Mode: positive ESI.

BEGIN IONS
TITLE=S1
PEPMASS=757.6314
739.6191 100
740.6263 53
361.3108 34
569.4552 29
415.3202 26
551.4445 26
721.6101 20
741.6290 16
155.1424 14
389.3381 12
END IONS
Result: Formula candidates: C43H85N2O8+ 0.22. Precursor loses H2O to 739.6191, 2 H2O to 721.6101. Retention 5.4 min. Energy setting: 20.

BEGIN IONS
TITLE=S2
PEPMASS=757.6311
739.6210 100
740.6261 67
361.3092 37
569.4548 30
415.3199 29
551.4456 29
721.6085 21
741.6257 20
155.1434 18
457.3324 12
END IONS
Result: Precursor loses H2O to 739.6210, 2 H2O to 721.6085. Retention 5.4 min. Energy setting: 20.

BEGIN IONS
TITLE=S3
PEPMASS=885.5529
607.2521 100 C35H35N4O6+
547.2355 65 C33H31N4O4+
885.5529 57 C55H73N4O6+ (precursor)
608.2629 31
548.2382 21
608.2358 12
606.2426 11
579.2682 10 C37H39O6+
858.5653 8
609.2663 6
END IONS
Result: Ion C55H73N4O6+, likely [M+H]+ of C55H72N4O6; structure open. Retention 5.3 min. Energy setting: 20.
Structure candidates for C55H72N4O6 [M+H]+, most likely first: C=CC1=C(C)C2=NC1=CC1=NC(=C(CC)C1=CO)C=c1[nH]c3c(c1C)C(=O)C(C(=O)OC)C=3C1=NC(=C2)C(C)C1CCC(=O)OCC=C(C)CCCC(C)CCCC(C)CCCC(C)C: 0.30; C=CC1=C(C)C2=NC1=CC1=NC(=CC3=NC4=C(C5=NC(=C2)C(C)C5CCC(=O)OCC=C(C)CCCC(C)CCCC(C)CCCC(C)C)C(O)(C(=O)OC)C(=O)C4=C3C)C(CC)=C1C: 0.07; C=CC1=C2C=C3N=C(C=c4[nH]c5c(c4C)C(=O)C(C(=O)OC)C=5C4=NC(=CC(=N2)C1=CO)C(C)C4CCC(=O)OCC=C(C)CCCC(C)CCCC(C)CCCC(C)C)C(CC)=C3C: 0.04; not listed: 0.59

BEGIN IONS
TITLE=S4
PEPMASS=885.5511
607.2516 100 C35H35N4O6+
885.5526 92 C55H73N4O6+ (precursor)
547.2338 77 C33H31N4O4+
608.2570 46
548.2336 32
547.2517 29
606.2477 21
579.2581 12 C34H35N4O5+
857.5466 7
609.2734 6 C35H37N4O6+
END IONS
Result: Ion C55H73N4O6+, likely [M+H]+ of C55H72N4O6; structure open. Retention 5.2 min. Energy setting: 20.
Structure candidates for C55H72N4O6 [M+H]+, most likely first: C=CC1=C(C)C2=NC1=CC1=NC(=C(CC)C1=CO)C=c1[nH]c3c(c1C)C(=O)C(C(=O)OC)C=3C1=NC(=C2)C(C)C1CCC(=O)OCC=C(C)CCCC(C)CCCC(C)CCCC(C)C: 0.30; C=CC1=C(C)C2=NC1=CC1=NC(=CC3=NC4=C(C5=NC(=C2)C(C)C5CCC(=O)OCC=C(C)CCCC(C)CCCC(C)CCCC(C)C)C(O)(C(=O)OC)C(=O)C4=C3C)C(CC)=C1C: 0.07; C=CC1=C2C=C3N=C(C=c4[nH]c5c(c4C)C(=O)C(C(=O)OC)C=5C4=NC(=CC(=N2)C1=CO)C(C)C4CCC(=O)OCC=C(C)CCCC(C)CCCC(C)CCCC(C)C)C(CC)=C3C: 0.04; not listed: 0.59

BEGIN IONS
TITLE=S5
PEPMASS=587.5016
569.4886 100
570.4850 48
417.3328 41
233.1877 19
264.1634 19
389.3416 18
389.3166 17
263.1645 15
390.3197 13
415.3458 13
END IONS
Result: Precursor loses H2O to 569.4886. Retention 5.2 min. Energy setting: 20.

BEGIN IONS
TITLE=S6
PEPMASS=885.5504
607.2507 100 C35H35N4O6+
885.5483 66 C55H73N4O6+ (precursor)
547.2353 46 C33H31N4O4+
608.2580 33
548.2352 15
579.2665 12 C34H35N4O5+
606.2445 12
580.2634 7
857.5702 5
857.5417 5
END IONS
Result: Ion C55H73N4O6+, likely [M+H]+ of C55H72N4O6; structure open. Retention 5.3 min. Energy setting: 20.
Structure candidates for C55H72N4O6 [M+H]+, most likely first: C=CC1=C(C)C2=NC1=CC1=NC(=C(CC)C1=CO)C=c1[nH]c3c(c1C)C(=O)C(C(=O)OC)C=3C1=NC(=C2)C(C)C1CCC(=O)OCC=C(C)CCCC(C)CCCC(C)CCCC(C)C: 0.30; C=CC1=C(C)C2=NC1=CC1=NC(=CC3=NC4=C(C5=NC(=C2)C(C)C5CCC(=O)OCC=C(C)CCCC(C)CCCC(C)CCCC(C)C)C(O)(C(=O)OC)C(=O)C4=C3C)C(CC)=C1C: 0.07; C=CC1=C2C=C3N=C(C=c4[nH]c5c(c4C)C(=O)C(C(=O)OC)C=5C4=NC(=CC(=N2)C1=CO)C(C)C4CCC(=O)OCC=C(C)CCCC(C)CCCC(C)CCCC(C)C)C(CC)=C3C: 0.04; not listed: 0.59

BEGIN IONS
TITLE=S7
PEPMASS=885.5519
607.2563 100 C35H35N4O6+
885.5516 75 C55H73N4O6+ (precursor)
547.2321 51 C33H31N4O4+
608.2593 43
548.2339 17
858.5519 12 C54H72N3O6+
606.2425 11
609.2576 10
857.5622 7 C54H73N4O5+
579.2751 5 C37H39O6+
END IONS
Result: Ion C55H73N4O6+, likely [M+H]+ of C55H72N4O6; structure open. Retention 5.3 min. Energy setting: 20.
Structure candidates for C55H72N4O6 [M+H]+, most likely first: C=CC1=C(C)C2=NC1=CC1=NC(=C(CC)C1=CO)C=c1[nH]c3c(c1C)C(=O)C(C(=O)OC)C=3C1=NC(=C2)C(C)C1CCC(=O)OCC=C(C)CCCC(C)CCCC(C)CCCC(C)C: 0.30; C=CC1=C(C)C2=NC1=CC1=NC(=CC3=NC4=C(C5=NC(=C2)C(C)C5CCC(=O)OCC=C(C)CCCC(C)CCCC(C)CCCC(C)C)C(O)(C(=O)OC)C(=O)C4=C3C)C(CC)=C1C: 0.07; C=CC1=C2C=C3N=C(C=c4[nH]c5c(c4C)C(=O)C(C(=O)OC)C=5C4=NC(=CC(=N2)C1=CO)C(C)C4CCC(=O)OCC=C(C)CCCC(C)CCCC(C)CCCC(C)C)C(CC)=C3C: 0.04; not listed: 0.59

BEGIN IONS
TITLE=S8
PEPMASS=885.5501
607.2545 100 C35H35N4O6+
885.5522 93 C55H73N4O6+ (precursor)
547.2333 83 C33H31N4O4+
608.2571 42
548.2358 32
606.2455 21
579.2602 12 C34H35N4O5+
857.5551 10 C54H73N4O5+
549.2404 6
580.2719 6 C36H38NO6+
END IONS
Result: Ion C55H73N4O6+, likely [M+H]+ of C55H72N4O6; structure open. Retention 5.1 min. Energy setting: 20.
Structure candidates for C55H72N4O6 [M+H]+, most likely first: C=CC1=C(C)C2=NC1=CC1=NC(=C(CC)C1=CO)C=c1[nH]c3c(c1C)C(=O)C(C(=O)OC)C=3C1=NC(=C2)C(C)C1CCC(=O)OCC=C(C)CCCC(C)CCCC(C)CCCC(C)C: 0.30; C=CC1=C(C)C2=NC1=CC1=NC(=CC3=NC4=C(C5=NC(=C2)C(C)C5CCC(=O)OCC=C(C)CCCC(C)CCCC(C)CCCC(C)C)C(O)(C(=O)OC)C(=O)C4=C3C)C(CC)=C1C: 0.07; C=CC1=C2C=C3N=C(C=c4[nH]c5c(c4C)C(=O)C(C(=O)OC)C=5C4=NC(=CC(=N2)C1=CO)C(C)C4CCC(=O)OCC=C(C)CCCC(C)CCCC(C)CCCC(C)C)C(CC)=C3C: 0.04; not listed: 0.59

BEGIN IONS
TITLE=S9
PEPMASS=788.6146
184.0732 100 C5H15NO4P+
185.0762 6
END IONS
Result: Ion C44H87NO8P+, likely [M+H]+ of C44H86NO8P; structure open. Likely class: Glycerophospholipids. Retention 5.1 min. Energy setting: 20.

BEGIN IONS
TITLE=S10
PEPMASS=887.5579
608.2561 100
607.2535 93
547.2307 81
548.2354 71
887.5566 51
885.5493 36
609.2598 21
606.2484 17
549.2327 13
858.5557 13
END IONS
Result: Ion C55H73N4O6+, likely [M+H]+ of C55H72N4O6; structure open. What was isolated is the M+2 isotope of that ion. Retention 5.2 min. Energy setting: 20.

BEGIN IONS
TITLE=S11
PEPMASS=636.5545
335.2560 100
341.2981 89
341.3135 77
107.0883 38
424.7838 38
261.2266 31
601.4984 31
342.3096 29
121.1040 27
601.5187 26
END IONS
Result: Ion formula probably C39H74NO5+. Retention 5.3 min. Energy setting: 20.

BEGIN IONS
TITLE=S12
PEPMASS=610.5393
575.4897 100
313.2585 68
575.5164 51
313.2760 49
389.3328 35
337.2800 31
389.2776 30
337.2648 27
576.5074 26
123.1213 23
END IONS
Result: Ion formula probably C37H72NO5+. Retention 5.1 min. Energy setting: 20.

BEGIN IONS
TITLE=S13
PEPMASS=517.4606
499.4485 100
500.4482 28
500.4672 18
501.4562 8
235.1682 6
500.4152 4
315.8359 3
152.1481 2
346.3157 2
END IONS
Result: Formula candidates: C34H61O3+ 0.86; C31H65O3S+ 0.09. If right, neutral C34H60O3, [M+H]+. Under C34H61O3+: main product ions: 499.4485 C34H59O2+, 235.1682 C15H23O2+. Precursor loses H2O to 499.4485. Retention 5.3 min. Energy setting: 20.

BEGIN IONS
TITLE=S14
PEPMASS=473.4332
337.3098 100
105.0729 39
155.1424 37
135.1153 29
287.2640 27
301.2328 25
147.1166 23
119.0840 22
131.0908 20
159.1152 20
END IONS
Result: No confident match or formula. Retention 5.3 min. Energy setting: 20.

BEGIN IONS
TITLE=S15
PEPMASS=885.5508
607.2525 100 C35H35N4O6+
885.5487 95 C55H73N4O6+ (precursor)
547.2338 88 C33H31N4O4+
608.2582 40
548.2360 29
606.2454 19
579.2586 11 C34H35N4O5+
858.5594 10
857.5448 5
609.2670 4 C35H37N4O6+
END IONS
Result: Ion C55H73N4O6+, likely [M+H]+ of C55H72N4O6; structure open. Likely class: Tetrapyrroles and derivatives. Retention 5.2 min. Energy setting: 20.
Structure candidates for C55H72N4O6 [M+H]+, most likely first: C=CC1=C(C)C2=NC1=CC1=NC(=C(CC)C1=CO)C=c1[nH]c3c(c1C)C(=O)C(C(=O)OC)C=3C1=NC(=C2)C(C)C1CCC(=O)OCC=C(C)CCCC(C)CCCC(C)CCCC(C)C: 0.30; C=CC1=C(C)C2=NC1=CC1=NC(=CC3=NC4=C(C5=NC(=C2)C(C)C5CCC(=O)OCC=C(C)CCCC(C)CCCC(C)CCCC(C)C)C(O)(C(=O)OC)C(=O)C4=C3C)C(CC)=C1C: 0.07; C=CC1=C2C=C3N=C(C=c4[nH]c5c(c4C)C(=O)C(C(=O)OC)C=5C4=NC(=CC(=N2)C1=CO)C(C)C4CCC(=O)OCC=C(C)CCCC(C)CCCC(C)CCCC(C)C)C(CC)=C3C: 0.04; not listed: 0.59

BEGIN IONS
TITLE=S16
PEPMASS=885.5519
607.2522 100 C35H35N4O6+
547.2336 48 C33H31N4O4+
885.5494 47 C55H73N4O6+ (precursor)
608.2614 38
548.2313 18
606.2377 9
609.2611 9
857.5600 8 C54H73N4O5+
579.2599 6 C34H35N4O5+
859.5641 4
END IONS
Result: Ion C55H73N4O6+, likely [M+H]+ of C55H72N4O6; structure open. Retention 5.3 min. Energy setting: 20.
Structure candidates for C55H72N4O6 [M+H]+, most likely first: C=CC1=C(C)C2=NC1=CC1=NC(=C(CC)C1=CO)C=c1[nH]c3c(c1C)C(=O)C(C(=O)OC)C=3C1=NC(=C2)C(C)C1CCC(=O)OCC=C(C)CCCC(C)CCCC(C)CCCC(C)C: 0.30; C=CC1=C(C)C2=NC1=CC1=NC(=CC3=NC4=C(C5=NC(=C2)C(C)C5CCC(=O)OCC=C(C)CCCC(C)CCCC(C)CCCC(C)C)C(O)(C(=O)OC)C(=O)C4=C3C)C(CC)=C1C: 0.07; C=CC1=C2C=C3N=C(C=c4[nH]c5c(c4C)C(=O)C(C(=O)OC)C=5C4=NC(=CC(=N2)C1=CO)C(C)C4CCC(=O)OCC=C(C)CCCC(C)CCCC(C)CCCC(C)C)C(CC)=C3C: 0.04; not listed: 0.59

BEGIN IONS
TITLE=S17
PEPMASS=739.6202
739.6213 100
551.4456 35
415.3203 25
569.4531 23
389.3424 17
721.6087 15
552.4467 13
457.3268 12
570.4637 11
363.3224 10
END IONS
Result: Formula candidates: C43H83N2O7+ 0.18. Precursor loses H2O to 721.6087. Retention 5.4 min. Energy setting: 20.

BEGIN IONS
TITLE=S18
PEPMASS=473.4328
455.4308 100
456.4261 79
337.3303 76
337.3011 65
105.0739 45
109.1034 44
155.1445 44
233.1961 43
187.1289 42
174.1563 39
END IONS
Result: Unknown. Retention 5.4 min. Energy setting: 20.

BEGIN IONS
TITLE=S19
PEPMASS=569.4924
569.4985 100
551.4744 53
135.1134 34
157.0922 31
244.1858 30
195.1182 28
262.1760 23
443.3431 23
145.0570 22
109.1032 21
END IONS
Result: Unknown. Retention 5.2 min. Energy setting: 20.

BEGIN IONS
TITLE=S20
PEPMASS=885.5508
607.2523 100 C35H35N4O6+
885.5502 85 C55H73N4O6+ (precursor)
547.2327 79 C33H31N4O4+
608.2551 40
548.2363 27
606.2439 16
579.2580 10 C34H35N4O5+
857.5544 8 C54H73N4O5+
609.2610 8
549.2414 6
END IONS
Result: Ion C55H73N4O6+, likely [M+H]+ of C55H72N4O6; structure open. Likely class: Tetrapyrroles and derivatives. Retention 5.2 min. Energy setting: 20.
Structure candidates for C55H72N4O6 [M+H]+, most likely first: C=CC1=C(C)C2=NC1=CC1=NC(=C(CC)C1=CO)C=c1[nH]c3c(c1C)C(=O)C(C(=O)OC)C=3C1=NC(=C2)C(C)C1CCC(=O)OCC=C(C)CCCC(C)CCCC(C)CCCC(C)C: 0.30; C=CC1=C(C)C2=NC1=CC1=NC(=CC3=NC4=C(C5=NC(=C2)C(C)C5CCC(=O)OCC=C(C)CCCC(C)CCCC(C)CCCC(C)C)C(O)(C(=O)OC)C(=O)C4=C3C)C(CC)=C1C: 0.07; C=CC1=C2C=C3N=C(C=c4[nH]c5c(c4C)C(=O)C(C(=O)OC)C=5C4=NC(=CC(=N2)C1=CO)C(C)C4CCC(=O)OCC=C(C)CCCC(C)CCCC(C)CCCC(C)C)C(CC)=C3C: 0.04; not listed: 0.59

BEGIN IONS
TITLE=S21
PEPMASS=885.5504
607.2548 100 C35H35N4O6+
885.5492 73 C55H73N4O6+ (precursor)
547.2299 53 C33H31N4O4+
608.2492 40
857.5574 11 C54H73N4O5+
548.2495 11
548.2278 10
606.2382 8
609.2518 7
858.5590 7
END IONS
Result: Ion C55H73N4O6+, likely [M+H]+ of C55H72N4O6; structure open. Retention 5.3 min. Energy setting: 20.
Structure candidates for C55H72N4O6 [M+H]+, most likely first: C=CC1=C(C)C2=NC1=CC1=NC(=C(CC)C1=CO)C=c1[nH]c3c(c1C)C(=O)C(C(=O)OC)C=3C1=NC(=C2)C(C)C1CCC(=O)OCC=C(C)CCCC(C)CCCC(C)CCCC(C)C: 0.30; C=CC1=C(C)C2=NC1=CC1=NC(=CC3=NC4=C(C5=NC(=C2)C(C)C5CCC(=O)OCC=C(C)CCCC(C)CCCC(C)CCCC(C)C)C(O)(C(=O)OC)C(=O)C4=C3C)C(CC)=C1C: 0.07; C=CC1=C2C=C3N=C(C=c4[nH]c5c(c4C)C(=O)C(C(=O)OC)C=5C4=NC(=CC(=N2)C1=CO)C(C)C4CCC(=O)OCC=C(C)CCCC(C)CCCC(C)CCCC(C)C)C(CC)=C3C: 0.04; not listed: 0.59

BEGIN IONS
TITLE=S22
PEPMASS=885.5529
607.2531 100 C35H35N4O6+
547.2330 78 C33H31N4O4+
885.5479 75 C55H73N4O6+ (precursor)
608.2545 37
548.2348 28
606.2426 15
579.2593 12 C34H35N4O5+
857.5512 8
609.2596 6
858.5583 5
END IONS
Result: Ion C55H73N4O6+, likely [M+H]+ of C55H72N4O6; structure open. Retention 5.3 min. Energy setting: 20.
Structure candidates for C55H72N4O6 [M+H]+, most likely first: C=CC1=C(C)C2=NC1=CC1=NC(=C(CC)C1=CO)C=c1[nH]c3c(c1C)C(=O)C(C(=O)OC)C=3C1=NC(=C2)C(C)C1CCC(=O)OCC=C(C)CCCC(C)CCCC(C)CCCC(C)C: 0.30; C=CC1=C(C)C2=NC1=CC1=NC(=CC3=NC4=C(C5=NC(=C2)C(C)C5CCC(=O)OCC=C(C)CCCC(C)CCCC(C)CCCC(C)C)C(O)(C(=O)OC)C(=O)C4=C3C)C(CC)=C1C: 0.07; C=CC1=C2C=C3N=C(C=c4[nH]c5c(c4C)C(=O)C(C(=O)OC)C=5C4=NC(=CC(=N2)C1=CO)C(C)C4CCC(=O)OCC=C(C)CCCC(C)CCCC(C)CCCC(C)C)C(CC)=C3C: 0.04; not listed: 0.59

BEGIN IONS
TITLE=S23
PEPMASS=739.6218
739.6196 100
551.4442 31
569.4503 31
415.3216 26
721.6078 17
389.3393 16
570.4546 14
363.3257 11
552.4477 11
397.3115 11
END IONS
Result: Formula candidates: C48H83O5+ 0.79. If right, neutral C48H82O5, [M+H]+. Under C48H83O5+: main product ions: 721.6078 C48H81O4+, 569.4503 C37H61O4+, 551.4442 C37H59O3+, 415.3216 C27H43O3+, 397.3115 C27H41O2+, 389.3393 C26H45O2+, 363.3257 C24H43O2+. Precursor loses H2O to 721.6078. Retention 5.4 min. Energy setting: 20.

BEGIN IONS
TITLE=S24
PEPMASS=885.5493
607.2563 100 C35H35N4O6+
547.2308 65 C33H31N4O4+
608.2676 24
608.2440 19
548.2426 18 C35H34NO5+
608.7612 9
580.2712 9 C36H38NO6+
606.2405 9
609.2408 7
857.5502 7
END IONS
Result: Ion C55H73N4O6+, likely [M+H]+ of C55H72N4O6; structure open. Likely class: Tetrapyrroles and derivatives. Retention 5.4 min. Energy setting: 20.
Structure candidates for C55H72N4O6 [M+H]+, most likely first: C=CC1=C(C)C2=NC1=CC1=NC(=C(CC)C1=CO)C=c1[nH]c3c(c1C)C(=O)C(C(=O)OC)C=3C1=NC(=C2)C(C)C1CCC(=O)OCC=C(C)CCCC(C)CCCC(C)CCCC(C)C: 0.30; C=CC1=C(C)C2=NC1=CC1=NC(=CC3=NC4=C(C5=NC(=C2)C(C)C5CCC(=O)OCC=C(C)CCCC(C)CCCC(C)CCCC(C)C)C(O)(C(=O)OC)C(=O)C4=C3C)C(CC)=C1C: 0.07; C=CC1=C2C=C3N=C(C=c4[nH]c5c(c4C)C(=O)C(C(=O)OC)C=5C4=NC(=CC(=N2)C1=CO)C(C)C4CCC(=O)OCC=C(C)CCCC(C)CCCC(C)CCCC(C)C)C(CC)=C3C: 0.04; not listed: 0.59

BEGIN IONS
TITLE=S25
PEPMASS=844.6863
682.6329 100 C42H84NO5+
664.6271 97 C42H82NO4+
665.6304 39
683.6202 35 C42H83O6+
683.6506 19 C43H87O5+
739.6196 17
262.2484 15
280.2633 12 C18H34NO+
298.2702 12
684.6652 11 C46H86NO2+
END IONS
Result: Ion C48H94NO10+, likely [M+H]+ of C48H93NO10; structure open. Retention 5.3 min. Energy setting: 20.

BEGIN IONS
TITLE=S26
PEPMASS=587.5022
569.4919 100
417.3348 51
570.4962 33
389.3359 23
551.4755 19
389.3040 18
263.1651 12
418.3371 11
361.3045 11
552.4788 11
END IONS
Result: Formula candidates: C33H67N2O6+ 0.44. Precursor loses H2O to 569.4919. Retention 5.1 min. Energy setting: 20.

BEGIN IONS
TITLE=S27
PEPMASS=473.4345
155.1423 100 C10H19O+
455.4236 85 C32H55O+
105.0699 78 C8H9+
337.3007 57
119.0855 44 C9H11+
175.1482 40 C13H19+
133.0905 37
121.1017 35 C9H13+
137.1292 32
456.4329 32
END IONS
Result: Ion formula probably C32H57O2+. Retention 5.3 min. Energy setting: 20.

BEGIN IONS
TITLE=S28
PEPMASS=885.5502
607.2538 100 C35H35N4O6+
547.2343 84 C33H31N4O4+
885.5507 82 C55H73N4O6+ (precursor)
608.2556 39
548.2379 31
606.2493 19
579.2604 10 C34H35N4O5+
857.5565 10 C54H73N4O5+
609.2539 9
549.2390 6
END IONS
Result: Ion C55H73N4O6+, likely [M+H]+ of C55H72N4O6; structure open. Retention 5.2 min. Energy setting: 20.
Structure candidates for C55H72N4O6 [M+H]+, most likely first: C=CC1=C(C)C2=NC1=CC1=NC(=C(CC)C1=CO)C=c1[nH]c3c(c1C)C(=O)C(C(=O)OC)C=3C1=NC(=C2)C(C)C1CCC(=O)OCC=C(C)CCCC(C)CCCC(C)CCCC(C)C: 0.30; C=CC1=C(C)C2=NC1=CC1=NC(=CC3=NC4=C(C5=NC(=C2)C(C)C5CCC(=O)OCC=C(C)CCCC(C)CCCC(C)CCCC(C)C)C(O)(C(=O)OC)C(=O)C4=C3C)C(CC)=C1C: 0.07; C=CC1=C2C=C3N=C(C=c4[nH]c5c(c4C)C(=O)C(C(=O)OC)C=5C4=NC(=CC(=N2)C1=CO)C(C)C4CCC(=O)OCC=C(C)CCCC(C)CCCC(C)CCCC(C)C)C(CC)=C3C: 0.04; not listed: 0.59

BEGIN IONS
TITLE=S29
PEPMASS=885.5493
607.2539 100 C35H35N4O6+
885.5484 73 C55H73N4O6+ (precursor)
547.2307 40 C33H31N4O4+
608.2556 35
609.2663 11 C35H37N4O6+
548.2300 10
579.2650 8 C34H35N4O5+
548.2570 8 C34H34N3O4+
608.2877 7
857.5555 5 C54H73N4O5+
END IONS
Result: Ion C55H73N4O6+, likely [M+H]+ of C55H72N4O6; structure open. Retention 5.4 min. Energy setting: 20.
Structure candidates for C55H72N4O6 [M+H]+, most likely first: C=CC1=C(C)C2=NC1=CC1=NC(=C(CC)C1=CO)C=c1[nH]c3c(c1C)C(=O)C(C(=O)OC)C=3C1=NC(=C2)C(C)C1CCC(=O)OCC=C(C)CCCC(C)CCCC(C)CCCC(C)C: 0.30; C=CC1=C(C)C2=NC1=CC1=NC(=CC3=NC4=C(C5=NC(=C2)C(C)C5CCC(=O)OCC=C(C)CCCC(C)CCCC(C)CCCC(C)C)C(O)(C(=O)OC)C(=O)C4=C3C)C(CC)=C1C: 0.07; C=CC1=C2C=C3N=C(C=c4[nH]c5c(c4C)C(=O)C(C(=O)OC)C=5C4=NC(=CC(=N2)C1=CO)C(C)C4CCC(=O)OCC=C(C)CCCC(C)CCCC(C)CCCC(C)C)C(CC)=C3C: 0.04; not listed: 0.59

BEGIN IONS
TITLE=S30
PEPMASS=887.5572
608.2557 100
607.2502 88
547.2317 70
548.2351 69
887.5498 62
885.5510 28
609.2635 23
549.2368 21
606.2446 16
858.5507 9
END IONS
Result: Ion C55H73N4O6+, likely [M+H]+ of C55H72N4O6; structure open. Likely class: Tetrapyrroles and derivatives. What was isolated is the M+2 isotope of that ion. Retention 5.2 min. Energy setting: 20.

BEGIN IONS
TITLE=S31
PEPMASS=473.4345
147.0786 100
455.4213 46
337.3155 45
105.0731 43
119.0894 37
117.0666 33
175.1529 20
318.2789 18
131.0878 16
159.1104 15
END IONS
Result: Precursor loses H2O to 455.4213. Retention 5.3 min. Energy setting: 20.

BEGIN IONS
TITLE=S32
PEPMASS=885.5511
607.2547 100 C35H35N4O6+
885.5518 88 C55H73N4O6+ (precursor)
547.2292 84
608.2571 43
548.2357 32
606.2382 14
579.2628 11 C34H35N4O5+
857.5529 8 C54H73N4O5+
609.2580 8
606.2692 6
END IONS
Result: Ion C55H73N4O6+, likely [M+H]+ of C55H72N4O6; structure open. Retention 5.2 min. Energy setting: 20.
Structure candidates for C55H72N4O6 [M+H]+, most likely first: C=CC1=C(C)C2=NC1=CC1=NC(=C(CC)C1=CO)C=c1[nH]c3c(c1C)C(=O)C(C(=O)OC)C=3C1=NC(=C2)C(C)C1CCC(=O)OCC=C(C)CCCC(C)CCCC(C)CCCC(C)C: 0.30; C=CC1=C(C)C2=NC1=CC1=NC(=CC3=NC4=C(C5=NC(=C2)C(C)C5CCC(=O)OCC=C(C)CCCC(C)CCCC(C)CCCC(C)C)C(O)(C(=O)OC)C(=O)C4=C3C)C(CC)=C1C: 0.07; C=CC1=C2C=C3N=C(C=c4[nH]c5c(c4C)C(=O)C(C(=O)OC)C=5C4=NC(=CC(=N2)C1=CO)C(C)C4CCC(=O)OCC=C(C)CCCC(C)CCCC(C)CCCC(C)C)C(CC)=C3C: 0.04; not listed: 0.59

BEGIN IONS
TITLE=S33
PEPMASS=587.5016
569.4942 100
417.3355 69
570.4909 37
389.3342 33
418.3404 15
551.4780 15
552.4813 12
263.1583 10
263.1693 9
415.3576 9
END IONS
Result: Formula candidates: C33H67N2O6+ 0.34. Precursor loses H2O to 569.4942, 2 H2O to 551.4780. Retention 5.2 min. Energy setting: 20.

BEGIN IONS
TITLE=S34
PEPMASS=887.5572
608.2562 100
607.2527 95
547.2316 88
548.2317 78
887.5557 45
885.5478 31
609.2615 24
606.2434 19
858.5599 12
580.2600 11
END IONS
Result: Ion C55H73N4O6+, likely [M+H]+ of C55H72N4O6; structure open. Likely class: Tetrapyrroles and derivatives. What was isolated is the M+2 isotope of that ion. Retention 5.2 min. Energy setting: 20.

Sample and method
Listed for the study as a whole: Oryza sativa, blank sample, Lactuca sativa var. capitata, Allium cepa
MS platform: Waters Xevo G2 Q-Tof
Run details: tissue: shoot system; organism: Houttuynia cordata
Title: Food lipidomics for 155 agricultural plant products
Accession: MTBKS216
